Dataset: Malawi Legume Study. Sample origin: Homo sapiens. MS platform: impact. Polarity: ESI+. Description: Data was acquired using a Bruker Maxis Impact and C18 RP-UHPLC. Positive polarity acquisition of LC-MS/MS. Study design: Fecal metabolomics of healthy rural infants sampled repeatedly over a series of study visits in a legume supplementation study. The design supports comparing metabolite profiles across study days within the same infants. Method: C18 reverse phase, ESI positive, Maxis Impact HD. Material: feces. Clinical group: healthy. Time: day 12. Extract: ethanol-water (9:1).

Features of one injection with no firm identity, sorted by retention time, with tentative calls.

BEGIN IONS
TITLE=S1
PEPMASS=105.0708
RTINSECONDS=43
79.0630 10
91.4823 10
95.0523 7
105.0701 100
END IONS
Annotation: Ion formula probably C8H9+. A better scan would help confirm this.

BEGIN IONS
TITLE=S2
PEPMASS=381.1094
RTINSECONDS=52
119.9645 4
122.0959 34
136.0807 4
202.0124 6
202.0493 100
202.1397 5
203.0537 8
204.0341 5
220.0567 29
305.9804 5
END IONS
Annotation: Composition C12H26N2NaO6S2+; not identified further.

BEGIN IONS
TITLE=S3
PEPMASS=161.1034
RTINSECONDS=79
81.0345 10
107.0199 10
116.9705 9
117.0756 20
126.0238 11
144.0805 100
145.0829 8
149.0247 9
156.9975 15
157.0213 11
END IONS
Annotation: No formula scored well. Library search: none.

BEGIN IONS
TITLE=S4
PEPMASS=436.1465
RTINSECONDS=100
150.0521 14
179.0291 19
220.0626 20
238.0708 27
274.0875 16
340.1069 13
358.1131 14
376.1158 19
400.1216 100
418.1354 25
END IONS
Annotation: Precursor loses H2O to 418.1354. Formula candidates: C21H21F3N3O4+ (score 0.27, explains 87%). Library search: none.

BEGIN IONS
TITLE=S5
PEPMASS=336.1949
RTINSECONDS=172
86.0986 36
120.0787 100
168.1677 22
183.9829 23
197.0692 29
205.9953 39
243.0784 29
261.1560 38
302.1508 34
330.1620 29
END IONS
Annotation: Ion formula probably C17H26N3O4+. A better scan would help confirm this. Some main peaks are unassigned, so the spectrum may be mixed.

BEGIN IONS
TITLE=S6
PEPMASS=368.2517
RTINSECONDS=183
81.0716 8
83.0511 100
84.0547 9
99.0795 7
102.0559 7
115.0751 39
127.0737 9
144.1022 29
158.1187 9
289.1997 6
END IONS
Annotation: Ion formula probably C19H34N3O4+. A better scan would help confirm this. Some main peaks are unassigned, so the spectrum may be mixed.

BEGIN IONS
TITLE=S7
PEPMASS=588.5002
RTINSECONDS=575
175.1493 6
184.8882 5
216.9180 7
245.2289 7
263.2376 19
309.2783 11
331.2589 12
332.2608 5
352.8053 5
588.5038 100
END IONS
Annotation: Ion formula probably C37H66NO4+. A better scan would help confirm this.

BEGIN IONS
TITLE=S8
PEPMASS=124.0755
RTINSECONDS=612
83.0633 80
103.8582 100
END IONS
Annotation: Ion formula probably C7H10NO+. A better scan would help confirm this.
